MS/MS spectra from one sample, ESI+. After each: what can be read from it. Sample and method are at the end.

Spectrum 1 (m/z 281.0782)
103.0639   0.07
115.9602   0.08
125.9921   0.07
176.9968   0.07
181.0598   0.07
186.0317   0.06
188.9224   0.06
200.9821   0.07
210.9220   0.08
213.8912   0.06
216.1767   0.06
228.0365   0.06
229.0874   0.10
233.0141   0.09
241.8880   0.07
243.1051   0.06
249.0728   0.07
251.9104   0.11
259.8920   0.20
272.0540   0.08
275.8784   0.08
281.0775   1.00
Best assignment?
Best ion formula, uncertain: C15H14NaO4+. This scan alone may not settle the call. Eluted at 891 s.

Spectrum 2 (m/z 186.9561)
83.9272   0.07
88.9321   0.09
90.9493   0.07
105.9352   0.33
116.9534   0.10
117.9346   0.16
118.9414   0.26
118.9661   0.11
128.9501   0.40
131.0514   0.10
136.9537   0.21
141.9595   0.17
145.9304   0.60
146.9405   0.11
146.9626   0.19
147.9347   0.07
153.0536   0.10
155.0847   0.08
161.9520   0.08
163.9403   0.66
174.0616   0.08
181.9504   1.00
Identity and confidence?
Reads as inorganic or metal-containing ion. Eluted at 890 s.

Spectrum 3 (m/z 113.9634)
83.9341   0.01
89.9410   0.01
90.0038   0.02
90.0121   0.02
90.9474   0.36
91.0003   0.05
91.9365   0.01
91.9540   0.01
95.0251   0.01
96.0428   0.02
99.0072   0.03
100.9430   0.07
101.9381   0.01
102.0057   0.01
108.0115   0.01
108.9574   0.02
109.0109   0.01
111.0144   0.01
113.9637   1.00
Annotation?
Reads as inorganic or metal-containing ion. Eluted at 884 s.

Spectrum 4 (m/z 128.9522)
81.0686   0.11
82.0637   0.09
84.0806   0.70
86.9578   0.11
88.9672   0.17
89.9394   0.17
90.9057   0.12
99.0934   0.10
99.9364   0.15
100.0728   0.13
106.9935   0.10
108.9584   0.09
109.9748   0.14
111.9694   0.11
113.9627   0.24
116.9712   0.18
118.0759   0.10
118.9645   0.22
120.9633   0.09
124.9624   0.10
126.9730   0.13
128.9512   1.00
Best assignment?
Reads as inorganic or metal-containing ion. Eluted at 898 s.

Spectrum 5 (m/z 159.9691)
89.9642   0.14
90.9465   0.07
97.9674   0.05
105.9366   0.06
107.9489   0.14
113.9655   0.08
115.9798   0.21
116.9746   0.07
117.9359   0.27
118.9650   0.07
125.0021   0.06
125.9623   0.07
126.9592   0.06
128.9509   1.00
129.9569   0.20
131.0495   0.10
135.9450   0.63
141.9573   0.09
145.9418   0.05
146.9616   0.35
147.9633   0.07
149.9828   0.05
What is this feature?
Reads as inorganic or metal-containing ion. Eluted at 891 s.

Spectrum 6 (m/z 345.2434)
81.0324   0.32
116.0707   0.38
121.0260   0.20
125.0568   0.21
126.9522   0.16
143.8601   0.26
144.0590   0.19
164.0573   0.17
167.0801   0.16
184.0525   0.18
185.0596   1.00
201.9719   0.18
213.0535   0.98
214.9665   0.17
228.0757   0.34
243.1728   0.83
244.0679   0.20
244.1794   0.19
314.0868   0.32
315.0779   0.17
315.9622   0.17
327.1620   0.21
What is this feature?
Best ion formula, uncertain: C22H33O3+. This scan alone may not settle the call. Some main peaks are unassigned, so the spectrum may be mixed. Eluted at 901 s.

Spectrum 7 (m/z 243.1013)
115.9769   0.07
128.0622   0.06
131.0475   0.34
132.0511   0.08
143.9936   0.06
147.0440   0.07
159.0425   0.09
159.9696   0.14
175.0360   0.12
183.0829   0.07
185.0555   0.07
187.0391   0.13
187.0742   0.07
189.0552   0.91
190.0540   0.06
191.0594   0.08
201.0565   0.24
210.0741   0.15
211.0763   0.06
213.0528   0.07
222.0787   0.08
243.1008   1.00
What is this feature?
Ion formula C15H15O3+; adduct and structure open. This scan alone may not settle the call. Eluted at 890 s.

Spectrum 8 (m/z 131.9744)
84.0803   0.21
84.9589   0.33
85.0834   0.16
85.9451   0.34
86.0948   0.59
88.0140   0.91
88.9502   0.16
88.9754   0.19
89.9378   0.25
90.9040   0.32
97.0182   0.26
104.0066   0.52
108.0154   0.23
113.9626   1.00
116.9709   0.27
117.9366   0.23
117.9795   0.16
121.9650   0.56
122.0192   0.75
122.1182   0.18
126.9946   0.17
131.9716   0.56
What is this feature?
Reads as inorganic or metal-containing ion. Eluted at 896 s.

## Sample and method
Organism or sample type: Citrus sinensis
Mass spectrometer: maXis 4G
Preparation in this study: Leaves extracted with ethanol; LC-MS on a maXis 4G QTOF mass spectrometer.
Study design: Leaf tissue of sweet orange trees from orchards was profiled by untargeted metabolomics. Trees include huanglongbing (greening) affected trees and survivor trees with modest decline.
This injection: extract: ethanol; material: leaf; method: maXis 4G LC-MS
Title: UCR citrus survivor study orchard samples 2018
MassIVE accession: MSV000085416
